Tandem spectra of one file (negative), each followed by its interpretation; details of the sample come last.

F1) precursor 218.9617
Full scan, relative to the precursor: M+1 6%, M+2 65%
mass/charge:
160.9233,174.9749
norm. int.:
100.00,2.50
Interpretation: Ion formula probably C8H5Cl2O3-. A better scan would help confirm this. Much of the strong signal is not assigned to this ion. Retention time: 55.9 min. Collision energy 35.

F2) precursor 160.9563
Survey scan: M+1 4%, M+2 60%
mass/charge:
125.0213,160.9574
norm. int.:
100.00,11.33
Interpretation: Ion formula probably C6H3Cl2O-. Possibly formed in the source. Much of the strong signal is not assigned to this ion. Retention time: 55.7 min. Collision energy 35.

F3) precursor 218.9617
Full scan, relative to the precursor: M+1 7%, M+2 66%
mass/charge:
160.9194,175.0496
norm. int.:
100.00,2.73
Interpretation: Ion formula probably C8H5Cl2O3-. A better scan would help confirm this. Much of the strong signal is not assigned to this ion. Retention time: 55.7 min. Collision energy 35.

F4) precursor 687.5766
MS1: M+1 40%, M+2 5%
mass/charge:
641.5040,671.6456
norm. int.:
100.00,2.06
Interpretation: Likely inorganic or metal-containing ion. A better scan would help confirm this. Estimated probability 0.78. Retention time: 55.7 min. Collision energy 35.

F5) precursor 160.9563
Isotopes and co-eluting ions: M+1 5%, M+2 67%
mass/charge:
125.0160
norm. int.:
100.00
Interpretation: Ion formula probably C6H3Cl2O-. Possibly formed in the source. Much of the strong signal is not assigned to this ion. Retention time: 55.8 min. Collision energy 35.

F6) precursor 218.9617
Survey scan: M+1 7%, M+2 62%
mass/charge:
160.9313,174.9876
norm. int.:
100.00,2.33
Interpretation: The ion is C8H5Cl2O3-. A better scan would help confirm this. Much of the strong signal is not assigned to this ion. Retention time: 55.6 min. Collision energy 35.

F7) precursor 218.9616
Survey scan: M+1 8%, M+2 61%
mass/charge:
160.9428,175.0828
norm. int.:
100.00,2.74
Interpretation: The ion is C8H5Cl2O3-. A better scan would help confirm this. Much of the strong signal is not assigned to this ion. Retention time: 55.8 min. Collision energy 35.

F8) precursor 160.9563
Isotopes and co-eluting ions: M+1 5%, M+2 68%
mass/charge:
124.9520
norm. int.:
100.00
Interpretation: The ion is C6H3Cl2O-. A better scan would help confirm this. Much of the strong signal is not assigned to this ion. Retention time: 55.8 min. Collision energy 35.

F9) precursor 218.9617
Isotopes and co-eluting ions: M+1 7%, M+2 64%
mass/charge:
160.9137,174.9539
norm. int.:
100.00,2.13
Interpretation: Ion formula probably C8H5Cl2O3-. A better scan would help confirm this. Much of the strong signal is not assigned to this ion. Retention time: 55.8 min. Collision energy 35.

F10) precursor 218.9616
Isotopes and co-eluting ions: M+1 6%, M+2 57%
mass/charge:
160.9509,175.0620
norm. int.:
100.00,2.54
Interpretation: Ion formula probably C8H5Cl2O3-. A better scan would help confirm this. Much of the strong signal is not assigned to this ion. Retention time: 55.7 min. Collision energy 35.

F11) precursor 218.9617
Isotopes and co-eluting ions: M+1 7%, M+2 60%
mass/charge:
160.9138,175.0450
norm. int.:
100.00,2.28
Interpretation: Ion formula probably C8H5Cl2O3-. A better scan would help confirm this. Much of the strong signal is not assigned to this ion. Retention time: 55.8 min. Collision energy 35.

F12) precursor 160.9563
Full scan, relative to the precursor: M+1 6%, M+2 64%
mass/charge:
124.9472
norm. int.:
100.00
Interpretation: Ion formula probably C6H3Cl2O-. Possibly formed in the source. Much of the strong signal is not assigned to this ion. Retention time: 55.8 min. Collision energy 35.

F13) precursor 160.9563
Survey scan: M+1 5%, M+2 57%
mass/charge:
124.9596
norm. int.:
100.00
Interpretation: Ion formula probably C6H3Cl2O-. Possibly formed in the source. Much of the strong signal is not assigned to this ion. Retention time: 55.7 min. Collision energy 35.

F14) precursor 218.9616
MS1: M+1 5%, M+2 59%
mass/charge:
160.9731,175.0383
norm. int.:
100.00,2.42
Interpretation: Ion formula probably C8H5Cl2O3-. Much of the strong signal is not assigned to this ion. Retention time: 55.7 min. Collision energy 35.

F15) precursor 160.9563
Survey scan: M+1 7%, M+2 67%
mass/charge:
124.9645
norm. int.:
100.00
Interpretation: The ion is C6H3Cl2O-. Possibly formed in the source. Much of the strong signal is not assigned to this ion. Retention time: 55.8 min. Collision energy 35.

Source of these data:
Listed for the study as a whole: Jatropha curcas, blank sample
Mass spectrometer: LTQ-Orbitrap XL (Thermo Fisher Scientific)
Sample metadata: organism: Jatropha curcas; isolate: KDRI2022_SE15_JC0002; tissue: fruit
Project: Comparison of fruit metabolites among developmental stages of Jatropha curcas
